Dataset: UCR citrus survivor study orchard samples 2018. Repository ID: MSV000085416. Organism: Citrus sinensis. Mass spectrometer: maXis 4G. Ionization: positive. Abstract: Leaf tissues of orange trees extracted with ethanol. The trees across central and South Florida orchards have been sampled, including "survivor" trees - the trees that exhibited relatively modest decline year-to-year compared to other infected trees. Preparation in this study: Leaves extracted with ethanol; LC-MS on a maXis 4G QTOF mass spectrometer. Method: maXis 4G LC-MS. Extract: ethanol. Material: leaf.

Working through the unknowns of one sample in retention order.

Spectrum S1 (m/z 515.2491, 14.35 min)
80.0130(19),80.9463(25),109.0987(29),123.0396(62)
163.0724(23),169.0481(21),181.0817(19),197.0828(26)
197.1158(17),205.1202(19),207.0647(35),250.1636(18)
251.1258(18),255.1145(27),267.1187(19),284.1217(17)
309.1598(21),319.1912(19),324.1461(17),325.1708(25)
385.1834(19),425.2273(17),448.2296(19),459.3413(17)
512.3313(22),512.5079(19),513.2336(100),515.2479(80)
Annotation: Low-mass fragments fit 80.0130 C4H2NO+.

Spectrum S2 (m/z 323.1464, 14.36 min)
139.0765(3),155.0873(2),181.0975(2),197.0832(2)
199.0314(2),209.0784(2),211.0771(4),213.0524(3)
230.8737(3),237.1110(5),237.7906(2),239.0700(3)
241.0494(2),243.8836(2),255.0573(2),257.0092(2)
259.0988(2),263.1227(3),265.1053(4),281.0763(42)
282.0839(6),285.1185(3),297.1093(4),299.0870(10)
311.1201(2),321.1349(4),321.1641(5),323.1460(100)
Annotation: Ion formula probably C15H24NaO6+. This scan alone may not settle the call.

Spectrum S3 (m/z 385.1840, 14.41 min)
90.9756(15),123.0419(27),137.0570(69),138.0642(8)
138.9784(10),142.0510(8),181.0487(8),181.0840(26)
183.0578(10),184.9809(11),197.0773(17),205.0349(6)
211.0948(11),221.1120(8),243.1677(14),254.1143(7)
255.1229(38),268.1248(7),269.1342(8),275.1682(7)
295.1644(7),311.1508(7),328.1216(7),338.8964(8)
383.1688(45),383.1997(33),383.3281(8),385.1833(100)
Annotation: Ion formula probably C19H29O8+. Some main peaks are unassigned, so the spectrum may be mixed.

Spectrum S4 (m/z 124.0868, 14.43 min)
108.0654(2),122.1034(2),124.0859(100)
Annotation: Ion formula probably C6H10N3+. This scan alone may not settle the call.

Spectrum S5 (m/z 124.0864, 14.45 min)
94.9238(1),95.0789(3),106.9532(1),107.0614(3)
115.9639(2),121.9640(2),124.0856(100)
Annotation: Ion formula probably C6H10N3+. This scan alone may not settle the call.

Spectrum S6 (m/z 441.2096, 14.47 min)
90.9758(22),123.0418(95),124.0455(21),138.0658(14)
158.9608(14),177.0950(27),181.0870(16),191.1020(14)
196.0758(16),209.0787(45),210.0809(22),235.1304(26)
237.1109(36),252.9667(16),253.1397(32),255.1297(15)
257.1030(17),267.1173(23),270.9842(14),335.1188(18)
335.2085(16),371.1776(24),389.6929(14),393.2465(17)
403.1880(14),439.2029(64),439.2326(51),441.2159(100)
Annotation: Low-mass fragments fit 138.0658 C6H8N3O+.

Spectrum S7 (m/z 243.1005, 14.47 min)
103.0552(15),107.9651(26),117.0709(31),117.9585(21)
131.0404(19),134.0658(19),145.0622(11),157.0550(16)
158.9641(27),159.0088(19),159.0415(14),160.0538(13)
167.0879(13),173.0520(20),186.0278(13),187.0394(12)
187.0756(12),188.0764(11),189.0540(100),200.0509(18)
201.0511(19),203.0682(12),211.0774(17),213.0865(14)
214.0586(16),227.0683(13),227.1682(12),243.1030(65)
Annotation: Unknown.

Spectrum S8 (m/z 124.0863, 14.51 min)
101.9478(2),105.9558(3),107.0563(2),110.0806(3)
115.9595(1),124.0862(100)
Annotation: Ion formula probably C6H10N3+. This scan alone may not settle the call.

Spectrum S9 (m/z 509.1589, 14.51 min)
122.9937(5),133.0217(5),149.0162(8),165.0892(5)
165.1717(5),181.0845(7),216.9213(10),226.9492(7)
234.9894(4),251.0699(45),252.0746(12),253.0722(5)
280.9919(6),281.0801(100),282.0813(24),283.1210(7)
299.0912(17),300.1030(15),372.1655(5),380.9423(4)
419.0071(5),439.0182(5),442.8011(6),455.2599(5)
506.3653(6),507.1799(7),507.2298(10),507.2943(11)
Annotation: Ion formula probably C31H25O7+.
Fragment ions: 181.0845 C10H13O3+; 251.0699 C16H11O3+; 281.0801 C17H13O4+; 299.0912 C17H15O5+

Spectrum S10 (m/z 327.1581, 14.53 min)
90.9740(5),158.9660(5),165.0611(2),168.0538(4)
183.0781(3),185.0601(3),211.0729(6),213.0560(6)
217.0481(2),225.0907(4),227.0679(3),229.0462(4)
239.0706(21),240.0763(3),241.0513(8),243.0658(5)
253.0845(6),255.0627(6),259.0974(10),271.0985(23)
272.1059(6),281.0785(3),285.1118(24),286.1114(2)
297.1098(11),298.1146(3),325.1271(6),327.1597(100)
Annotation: Ion formula C20H23O4+; adduct and structure open. This scan alone may not settle the call.

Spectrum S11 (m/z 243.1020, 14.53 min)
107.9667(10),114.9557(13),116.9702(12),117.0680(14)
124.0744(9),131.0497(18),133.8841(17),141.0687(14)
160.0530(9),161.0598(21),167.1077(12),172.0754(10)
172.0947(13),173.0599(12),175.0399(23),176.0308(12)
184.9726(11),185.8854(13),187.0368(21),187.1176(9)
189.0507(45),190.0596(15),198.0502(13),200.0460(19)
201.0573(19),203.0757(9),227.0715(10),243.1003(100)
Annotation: Ion formula probably C15H15O3+.

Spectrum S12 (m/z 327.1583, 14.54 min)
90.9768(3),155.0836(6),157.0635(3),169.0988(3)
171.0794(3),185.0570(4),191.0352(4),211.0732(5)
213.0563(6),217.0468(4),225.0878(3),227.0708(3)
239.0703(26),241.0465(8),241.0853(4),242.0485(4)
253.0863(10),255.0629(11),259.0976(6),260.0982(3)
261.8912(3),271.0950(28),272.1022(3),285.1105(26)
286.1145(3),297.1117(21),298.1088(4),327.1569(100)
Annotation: Ion formula C20H23O4+; adduct and structure open. This scan alone may not settle the call.
Ranked candidates for C20H22O4 [M+H]+: Dentatin, C=CC(C)(C)c1c2c(c(OC)c3ccc(=O)oc13)C=CC(C)(C)O2, p=0.20; Dehydrodieugenol, C=CCc1cc(OC)c(O)c(-c2cc(CC=C)cc(OC)c2O)c1, p=0.11; CC=CCc1c(C=Cc2ccc(O)c(OC)c2)cc(O)cc1OC, p=0.07; COc1cc(C=Cc2cc(O)c(CC=C(C)C)c(O)c2)ccc1O, p=0.06; something else, p=0.56
Fragment ions: 157.0635 C11H9O+ loss of C9H14O3; 171.0794 C12H11O+ loss of C8H12O3; 239.0703 C15H11O3+ loss of C5H12O; 241.0853 C15H13O3+ loss of C5H10O; 271.0950 C16H15O4+ loss of C4H8; 285.1105 C17H17O4+ loss of C3H6; 297.1117 C18H17O4+ loss of C2H6; 327.1569 C20H23O4+ precursor

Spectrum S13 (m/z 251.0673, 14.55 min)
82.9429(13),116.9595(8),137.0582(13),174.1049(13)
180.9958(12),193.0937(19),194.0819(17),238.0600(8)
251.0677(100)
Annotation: Ion formula probably C14H12NaO3+. This ion alone may not settle the call.

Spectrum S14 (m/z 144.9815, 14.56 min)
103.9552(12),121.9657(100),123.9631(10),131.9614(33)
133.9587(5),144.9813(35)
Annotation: Likely inorganic or metal-containing ion.

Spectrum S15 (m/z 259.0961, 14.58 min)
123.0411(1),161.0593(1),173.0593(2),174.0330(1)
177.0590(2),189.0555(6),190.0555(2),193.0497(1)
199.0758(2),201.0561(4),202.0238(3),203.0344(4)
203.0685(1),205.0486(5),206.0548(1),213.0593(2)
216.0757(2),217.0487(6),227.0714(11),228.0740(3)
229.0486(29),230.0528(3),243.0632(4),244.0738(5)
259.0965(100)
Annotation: Tentatively Xanthoxyletin, COc1c2c(cc3oc(=O)ccc13)OC(C)(C)C=C2 or a related isomer (C15H14O4, [M+H]+). This scan alone may not settle the call.
Ranked candidates for C15H14O4 [M+H]+: 5-Methoxyseselin, COc1cc2c(c3oc(=O)ccc13)C=CC(C)(C)O2, p=0.09; Xanthoxyletin, COc1c2c(cc3oc(=O)ccc13)OC(C)(C)C=C2, p=0.09; 4-methoxy-8,8-dimethylpyrano[2,3-f]chromen-2-one, COc1cc(=O)oc2c3c(ccc12)OC(C)(C)C=C3, p=0.08; Alloxanthoxyletin, COc1cc2oc(=O)ccc2c2c1C=CC(C)(C)O2, p=0.07; something else, p=0.67
Fragment ions: 161.0593 C10H9O2+ loss of C5H6O2; 173.0593 C11H9O2+ loss of C4H6O2; 193.0497 C10H9O4+ loss of C5H6; 203.0685 C12H11O3+ loss of C3H4O; 205.0486 C11H9O4+ loss of C4H6; 217.0487 C12H9O4+ loss of C3H6; 229.0486 C13H9O4+ loss of C2H6; 243.0632 C14H11O4+ loss of CH4; 259.0965 C15H15O4+ precursor

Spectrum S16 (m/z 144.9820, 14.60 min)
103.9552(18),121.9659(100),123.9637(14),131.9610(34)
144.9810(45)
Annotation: Likely inorganic or metal-containing ion.

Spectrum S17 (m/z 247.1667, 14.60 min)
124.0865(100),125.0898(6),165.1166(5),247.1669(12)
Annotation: Ion formula C12H19N6+; adduct and structure open. This scan alone may not settle the call.
Fragment ions: 124.0865 C6H10N3+ loss of C6H9N3; 247.1669 C12H19N6+ precursor

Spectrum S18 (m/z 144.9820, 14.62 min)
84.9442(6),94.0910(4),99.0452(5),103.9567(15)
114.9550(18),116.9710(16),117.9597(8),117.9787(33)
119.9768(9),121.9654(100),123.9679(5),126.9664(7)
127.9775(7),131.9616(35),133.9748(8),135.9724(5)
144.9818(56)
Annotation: Likely inorganic or metal-containing ion. This scan alone may not settle the call.

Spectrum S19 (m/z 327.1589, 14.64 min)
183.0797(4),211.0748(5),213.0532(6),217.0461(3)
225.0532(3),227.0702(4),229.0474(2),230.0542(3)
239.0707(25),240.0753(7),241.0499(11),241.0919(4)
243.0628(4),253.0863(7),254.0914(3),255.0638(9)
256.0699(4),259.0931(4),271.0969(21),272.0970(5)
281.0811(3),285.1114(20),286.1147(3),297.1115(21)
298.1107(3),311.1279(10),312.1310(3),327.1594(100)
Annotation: Ion formula C20H23O4+; adduct and structure open. This scan alone may not settle the call.
